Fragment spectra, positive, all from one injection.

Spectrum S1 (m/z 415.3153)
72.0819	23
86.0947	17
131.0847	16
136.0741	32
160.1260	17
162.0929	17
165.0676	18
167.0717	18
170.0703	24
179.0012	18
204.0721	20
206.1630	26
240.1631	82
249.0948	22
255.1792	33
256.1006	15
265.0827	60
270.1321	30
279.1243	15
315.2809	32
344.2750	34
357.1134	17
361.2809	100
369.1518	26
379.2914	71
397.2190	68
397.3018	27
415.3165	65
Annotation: Fragments with one fitting formula: 72.0819 C4H10N+. No confident formula. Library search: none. Observed at 1037 s.

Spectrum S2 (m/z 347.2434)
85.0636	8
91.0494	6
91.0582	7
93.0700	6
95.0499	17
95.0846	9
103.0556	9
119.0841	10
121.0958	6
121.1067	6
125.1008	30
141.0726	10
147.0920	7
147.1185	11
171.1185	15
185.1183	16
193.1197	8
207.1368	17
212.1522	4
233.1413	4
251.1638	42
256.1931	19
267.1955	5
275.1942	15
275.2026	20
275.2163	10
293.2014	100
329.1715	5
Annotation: Fragments with one fitting formula: 103.0556 C8H7+, 95.0499 C6H7O+, 93.0700 C7H9+. No confident formula. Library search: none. Observed at 1038 s.

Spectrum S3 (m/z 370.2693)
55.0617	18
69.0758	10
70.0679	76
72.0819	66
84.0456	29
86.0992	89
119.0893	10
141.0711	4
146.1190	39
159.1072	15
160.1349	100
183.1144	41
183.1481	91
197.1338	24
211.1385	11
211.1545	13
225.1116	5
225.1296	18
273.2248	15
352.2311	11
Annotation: Fragments with one fitting formula: 84.0456 C4H6NO+, 72.0819 C4H10N+. Possible markers: 84.0456 (glutamate or glutamine fragment). No confident formula. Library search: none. Observed at 1039 s.

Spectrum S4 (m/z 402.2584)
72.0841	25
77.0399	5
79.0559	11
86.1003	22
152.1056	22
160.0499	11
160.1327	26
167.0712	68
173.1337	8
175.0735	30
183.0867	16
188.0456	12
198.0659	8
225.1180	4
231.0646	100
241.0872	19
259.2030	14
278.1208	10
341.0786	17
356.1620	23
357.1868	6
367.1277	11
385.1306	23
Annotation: Fragments with one fitting formula: 173.1337 C13H17+, 77.0399 C6H5+. No confident formula. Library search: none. Observed at 1039 s.

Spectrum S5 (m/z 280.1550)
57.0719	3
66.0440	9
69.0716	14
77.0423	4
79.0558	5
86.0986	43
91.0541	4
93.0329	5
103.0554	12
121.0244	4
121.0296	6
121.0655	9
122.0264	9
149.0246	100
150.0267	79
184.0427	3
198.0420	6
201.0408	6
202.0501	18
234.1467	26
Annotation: Ion formula probably C15H22NO4+. Observed at 1040 s.

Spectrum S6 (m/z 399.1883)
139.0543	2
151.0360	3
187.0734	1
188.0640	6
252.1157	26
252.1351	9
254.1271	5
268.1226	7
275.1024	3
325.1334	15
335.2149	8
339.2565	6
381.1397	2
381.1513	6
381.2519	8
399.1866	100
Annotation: Likely formula C20H28N2O5 ([M+Na]+, ion C20H28N2NaO5+). Another ion of the same compound would help confirm this. (p = 0.80). Observed at 1040 s.
Peak formulas, by exact mass: 399.1866 precursor; 252.1351 C15H19NNaO+; 187.0734 C10H12NaO2+; 139.0543 C11H7+

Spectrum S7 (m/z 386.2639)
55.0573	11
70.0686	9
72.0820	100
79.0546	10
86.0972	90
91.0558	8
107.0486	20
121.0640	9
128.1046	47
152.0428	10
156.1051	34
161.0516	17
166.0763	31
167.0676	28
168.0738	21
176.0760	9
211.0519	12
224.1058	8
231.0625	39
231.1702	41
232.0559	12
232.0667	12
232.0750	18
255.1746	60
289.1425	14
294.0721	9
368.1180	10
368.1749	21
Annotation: Ion formula probably C19H36N3O5+. (p = 0.79). Observed at 1042 s.
Peak formulas, by exact mass: 255.1746 C18H23O+; 231.1702 C11H23N2O3+; 167.0676 C4H11N2O5+; 121.0640 C8H9O+; 107.0486 C7H7O+; 86.0972 C5H12N+; 79.0546 C6H7+; 72.0820 C4H10N+

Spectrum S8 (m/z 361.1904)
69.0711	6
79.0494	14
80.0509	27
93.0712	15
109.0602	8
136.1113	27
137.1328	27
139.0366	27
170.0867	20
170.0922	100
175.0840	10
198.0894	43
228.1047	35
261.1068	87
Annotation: Fragments with one fitting formula: 137.1328 C10H17+, 93.0712 C7H9+, 69.0711 C5H9+. No confident formula. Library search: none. Observed at 1046 s.

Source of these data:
Source given for the study: vinegar
Mass spectrometer: Agilent 5977B,  TripleTOF5600
Material: commercial vinegar
Dataset: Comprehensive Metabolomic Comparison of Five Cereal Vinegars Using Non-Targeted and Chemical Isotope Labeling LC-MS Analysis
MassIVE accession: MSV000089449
